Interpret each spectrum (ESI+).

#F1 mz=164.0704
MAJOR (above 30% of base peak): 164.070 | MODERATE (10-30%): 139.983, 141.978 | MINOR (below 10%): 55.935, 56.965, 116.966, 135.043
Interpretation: Composition C9H10NO2+; not identified further. This scan alone may not settle the call. RT = 1.9 min

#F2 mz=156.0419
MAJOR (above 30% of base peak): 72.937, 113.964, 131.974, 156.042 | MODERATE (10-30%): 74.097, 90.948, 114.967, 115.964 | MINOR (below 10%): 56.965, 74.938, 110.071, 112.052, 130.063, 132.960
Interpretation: No formula scored well. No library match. RT = 1.9 min

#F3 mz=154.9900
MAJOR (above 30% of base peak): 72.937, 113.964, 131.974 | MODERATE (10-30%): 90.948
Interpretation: Likely inorganic or metal-containing ion. RT = 2.0 min

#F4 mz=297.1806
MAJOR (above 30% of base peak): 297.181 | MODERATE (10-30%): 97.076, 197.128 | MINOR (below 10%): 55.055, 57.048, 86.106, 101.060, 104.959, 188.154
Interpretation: Best ion formula, uncertain: C15H25N2O4+. This scan alone may not settle the call. RT = 2.0 min.
Peak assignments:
55.055 C4H7+
97.076 C5H9N2+
101.060 C5H9O2+
197.128 C10H17N2O2+
297.181 C15H25N2O4+ precursor

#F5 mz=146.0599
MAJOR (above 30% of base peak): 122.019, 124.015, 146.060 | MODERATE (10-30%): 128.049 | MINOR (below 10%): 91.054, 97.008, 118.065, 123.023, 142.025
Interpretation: Composition C9H8NO+; not identified further. RT = 2.0 min

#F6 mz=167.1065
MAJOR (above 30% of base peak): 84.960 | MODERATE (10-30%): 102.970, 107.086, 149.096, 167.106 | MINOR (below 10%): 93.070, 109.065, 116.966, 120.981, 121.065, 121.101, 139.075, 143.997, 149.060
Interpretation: Composition C10H15O2+; not identified further. Some main peaks are unassigned, so the spectrum may be mixed. RT = 2.0 min

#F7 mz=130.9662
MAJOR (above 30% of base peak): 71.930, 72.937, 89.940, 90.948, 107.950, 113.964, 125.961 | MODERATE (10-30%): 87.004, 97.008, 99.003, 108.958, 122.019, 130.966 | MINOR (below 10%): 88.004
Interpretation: Likely inorganic or metal-containing ion. RT = 2.1 min

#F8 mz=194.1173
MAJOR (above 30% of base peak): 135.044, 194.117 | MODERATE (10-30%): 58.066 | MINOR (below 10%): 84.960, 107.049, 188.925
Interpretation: [M]+ of C11H16NO2; best candidate, uncertain: (4-carboxyphenyl)methyl-trimethylazanium, C[N+](C)(C)Cc1ccc(C(=O)O)cc1. RT = 2.1 min.
Structure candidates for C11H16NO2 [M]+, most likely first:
(4-carboxyphenyl)methyl-trimethylazanium, C[N+](C)(C)Cc1ccc(C(=O)O)cc1, p=0.57
(3-carboxyphenyl)methyl-trimethylazanium, C[N+](C)(C)Cc1cccc(C(=O)O)c1, p=0.06
not listed, p=0.37
Peak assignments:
58.066 C3H8N+
107.049 C7H7O+ loss of C4H9NO
135.044 C8H7O2+ loss of C3H9N
194.117 C11H16NO2+ precursor

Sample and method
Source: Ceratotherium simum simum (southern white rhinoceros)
Acquired on: Q Exactive
Preparation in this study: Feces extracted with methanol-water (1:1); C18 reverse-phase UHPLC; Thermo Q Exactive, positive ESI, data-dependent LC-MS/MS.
Setting: zoo
Material: feces
Latitude and longitude as deposited: 32.88 N, 117.23 W
Extract: methanol-water (1:1)
Sex: female
Health: healthy
Method: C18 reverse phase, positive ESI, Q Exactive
Study: SD Zoo - Rhino fecal samples 2019
